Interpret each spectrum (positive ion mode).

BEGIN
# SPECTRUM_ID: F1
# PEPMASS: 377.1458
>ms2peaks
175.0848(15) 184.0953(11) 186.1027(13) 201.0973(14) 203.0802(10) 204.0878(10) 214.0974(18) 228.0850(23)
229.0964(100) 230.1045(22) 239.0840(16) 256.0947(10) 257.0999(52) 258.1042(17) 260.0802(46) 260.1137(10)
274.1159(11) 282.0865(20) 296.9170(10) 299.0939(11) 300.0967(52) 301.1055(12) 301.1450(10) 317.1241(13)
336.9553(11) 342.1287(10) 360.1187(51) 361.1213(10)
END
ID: Tentatively Riboflavin, Cc1cc2nc3c(=O)[nH]c(=O)nc-3n(CC(O)C(O)C(O)CO)c2cc1C (C17H20N4O6, [M+H]+). A better scan would help confirm this. (p = 0.57). tR 216 s.
Ranked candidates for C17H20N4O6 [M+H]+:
Riboflavin, Cc1cc2nc3c(=O)[nH]c(=O)nc-3n(CC(O)C(O)C(O)CO)c2cc1C, p=0.57
Cc1cc(CC(O)C(O)C(O)CO)c2nc3[nH]c(=O)[nH]c(=O)c3nc2c1C, p=0.07
none of these, p=0.36
Annotated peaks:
186.1027 = C11H12N3+
201.0973 = C7H13N4O3+
203.0802 = C11H11N2O2+
204.0878 = C8H14NO5+
214.0974 = C12H12N3O+
229.0964 = C13H13N2O2+
230.1045 = C10H16NO5+
239.0840 = C14H11N2O2+
257.0999 = C12H17O6+
260.1137 = C11H18NO6+
282.0865 = C15H12N3O3+ loss of C2H9NO3
300.0967 = C15H14N3O4+ loss of C2H7NO2
317.1241 = C15H17N4O4+ loss of C2H4O2
360.1187 = C17H18N3O6+ loss of NH3

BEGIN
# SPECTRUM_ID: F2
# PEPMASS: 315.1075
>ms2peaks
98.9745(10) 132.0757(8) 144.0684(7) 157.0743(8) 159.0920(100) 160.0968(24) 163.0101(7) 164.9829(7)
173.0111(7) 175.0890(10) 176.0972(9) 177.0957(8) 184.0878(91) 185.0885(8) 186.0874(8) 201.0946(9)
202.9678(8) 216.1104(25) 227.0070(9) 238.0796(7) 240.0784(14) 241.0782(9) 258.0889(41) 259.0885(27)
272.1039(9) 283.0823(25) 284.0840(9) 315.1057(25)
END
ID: Ion formula probably C15H15N4O4+. (p = 0.70). tR 221 s.
Ranked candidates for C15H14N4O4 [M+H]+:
COC(=O)Cn1c2nc(=O)[nH]c(=O)c-2nc2cc(C)c(C)cc21 (in silico), p=0.11
Cc1cc2nc3c(=O)n(CC(=O)O)c(=O)nc-3n(C)c2cc1C, p=0.03
none of these, p=0.86
Annotated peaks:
159.0920 = C10H11N2+
184.0878 = C11H10N3+
240.0784 = C13H10N3O2+ loss of C2H5NO2
258.0889 = C13H12N3O3+ loss of C2H3NO
272.1039 = C14H14N3O3+ loss of HNCO
283.0823 = C14H11N4O3+ loss of CH4O

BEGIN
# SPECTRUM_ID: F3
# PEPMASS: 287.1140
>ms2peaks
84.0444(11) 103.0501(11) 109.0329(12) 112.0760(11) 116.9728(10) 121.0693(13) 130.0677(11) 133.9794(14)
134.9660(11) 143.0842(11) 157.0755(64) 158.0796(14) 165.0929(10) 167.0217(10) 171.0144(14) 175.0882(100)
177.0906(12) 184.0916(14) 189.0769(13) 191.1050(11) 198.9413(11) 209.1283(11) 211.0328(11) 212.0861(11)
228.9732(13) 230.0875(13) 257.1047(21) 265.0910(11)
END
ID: Precursor loses CH2O to 257.1047. tR 226 s.

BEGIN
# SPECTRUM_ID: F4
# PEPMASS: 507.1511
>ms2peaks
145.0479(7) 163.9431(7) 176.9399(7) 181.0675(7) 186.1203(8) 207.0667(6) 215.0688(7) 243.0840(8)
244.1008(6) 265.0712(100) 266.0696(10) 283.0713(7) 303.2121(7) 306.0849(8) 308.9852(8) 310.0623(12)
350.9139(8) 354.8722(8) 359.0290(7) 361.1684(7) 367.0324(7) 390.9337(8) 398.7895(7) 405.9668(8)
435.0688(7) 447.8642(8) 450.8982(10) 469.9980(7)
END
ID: Likely lumichrome, Cc1cc2nc3[nH]c(=O)[nH]c(=O)c3nc2cc1C (C12H10N4O2, [2M+Na]+). Class: Pteridines and derivatives. Another ion of the same compound would help confirm this. (p = 0.87). tR 228 s.

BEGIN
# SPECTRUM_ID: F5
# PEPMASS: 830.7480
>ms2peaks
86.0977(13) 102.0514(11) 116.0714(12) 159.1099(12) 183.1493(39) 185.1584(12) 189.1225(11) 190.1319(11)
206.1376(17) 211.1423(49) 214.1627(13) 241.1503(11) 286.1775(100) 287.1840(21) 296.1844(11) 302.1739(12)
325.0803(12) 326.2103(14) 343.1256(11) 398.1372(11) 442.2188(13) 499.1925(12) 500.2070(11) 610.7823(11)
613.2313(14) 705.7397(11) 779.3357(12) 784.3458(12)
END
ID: Small ions: 116.0714 C5H10NO2+, 86.0977 C5H12N+. tR 236 s.

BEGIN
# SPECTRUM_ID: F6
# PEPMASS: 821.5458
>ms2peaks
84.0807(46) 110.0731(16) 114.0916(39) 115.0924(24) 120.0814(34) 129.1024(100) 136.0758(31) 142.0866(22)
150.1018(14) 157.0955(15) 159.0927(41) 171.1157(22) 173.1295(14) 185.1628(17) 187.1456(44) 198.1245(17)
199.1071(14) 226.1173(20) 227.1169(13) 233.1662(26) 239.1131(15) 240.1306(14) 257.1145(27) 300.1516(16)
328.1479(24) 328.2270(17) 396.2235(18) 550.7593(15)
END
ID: Small ions: 120.0814 C8H10N+, 84.0807 C5H10N+. tR 280 s.

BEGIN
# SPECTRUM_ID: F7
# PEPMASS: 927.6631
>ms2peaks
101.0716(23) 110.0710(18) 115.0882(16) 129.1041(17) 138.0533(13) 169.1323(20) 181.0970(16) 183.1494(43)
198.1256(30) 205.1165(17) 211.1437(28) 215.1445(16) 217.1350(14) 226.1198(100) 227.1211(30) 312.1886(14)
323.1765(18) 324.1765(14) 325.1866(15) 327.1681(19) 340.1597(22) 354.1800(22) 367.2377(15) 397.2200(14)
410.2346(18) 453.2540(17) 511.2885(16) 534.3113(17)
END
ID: Small ions: 129.1041 C6H13N2O+, 115.0882 C5H11N2O+, 101.0716 C4H9N2O+. tR 298 s.

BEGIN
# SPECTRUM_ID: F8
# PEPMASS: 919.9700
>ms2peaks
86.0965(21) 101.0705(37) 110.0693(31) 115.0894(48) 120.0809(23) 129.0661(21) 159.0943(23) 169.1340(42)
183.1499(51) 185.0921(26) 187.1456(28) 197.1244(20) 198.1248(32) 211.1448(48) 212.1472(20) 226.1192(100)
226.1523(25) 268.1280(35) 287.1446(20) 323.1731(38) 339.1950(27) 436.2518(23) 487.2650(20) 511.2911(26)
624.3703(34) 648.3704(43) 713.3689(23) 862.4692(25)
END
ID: Small ions: 101.0705 C4H9N2O+, 86.0965 C5H12N+. tR 301 s.

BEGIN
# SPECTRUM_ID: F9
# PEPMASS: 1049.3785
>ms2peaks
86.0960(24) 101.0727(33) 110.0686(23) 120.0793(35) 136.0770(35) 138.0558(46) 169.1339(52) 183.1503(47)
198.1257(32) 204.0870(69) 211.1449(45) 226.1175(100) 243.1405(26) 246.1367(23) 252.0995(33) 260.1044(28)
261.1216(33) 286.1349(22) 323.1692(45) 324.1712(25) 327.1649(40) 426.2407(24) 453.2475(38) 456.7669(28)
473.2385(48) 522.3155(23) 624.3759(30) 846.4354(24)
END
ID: Small ions: 101.0727 C4H9N2O+, 86.0960 C5H12N+. tR 301 s.

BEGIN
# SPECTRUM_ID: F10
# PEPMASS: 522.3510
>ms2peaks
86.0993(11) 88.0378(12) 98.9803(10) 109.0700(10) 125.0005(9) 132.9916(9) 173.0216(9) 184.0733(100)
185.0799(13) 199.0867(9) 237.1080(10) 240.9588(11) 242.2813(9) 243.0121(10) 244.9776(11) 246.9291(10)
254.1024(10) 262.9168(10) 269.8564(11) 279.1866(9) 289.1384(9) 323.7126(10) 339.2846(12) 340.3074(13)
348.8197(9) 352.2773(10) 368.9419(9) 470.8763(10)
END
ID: Ion formula C26H53NO7P+; adduct and structure open. Class: Glycerophospholipids. A better scan would help confirm this. (p = 0.96). tR 406 s.
Annotated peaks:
125.0005 = C2H6O4P+
173.0216 = C3H10O6P+
184.0733 = C5H15NO4P+
185.0799 = C9H13O4+

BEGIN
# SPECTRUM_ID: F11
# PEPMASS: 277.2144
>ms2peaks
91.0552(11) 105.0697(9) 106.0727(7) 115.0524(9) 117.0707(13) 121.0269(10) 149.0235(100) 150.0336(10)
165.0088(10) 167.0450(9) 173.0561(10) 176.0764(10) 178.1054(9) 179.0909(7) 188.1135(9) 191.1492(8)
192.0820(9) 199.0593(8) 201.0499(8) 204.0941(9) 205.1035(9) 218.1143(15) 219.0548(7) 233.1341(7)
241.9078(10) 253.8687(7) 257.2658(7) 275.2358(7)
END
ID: Small ions: 117.0707 C9H9+, 91.0552 C7H7+. tR 510 s.

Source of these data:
Organism: Homo sapiens
MS platform: maXis
Run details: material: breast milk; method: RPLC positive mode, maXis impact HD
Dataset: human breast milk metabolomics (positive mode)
Tags: breast milk, prenatal, drugs
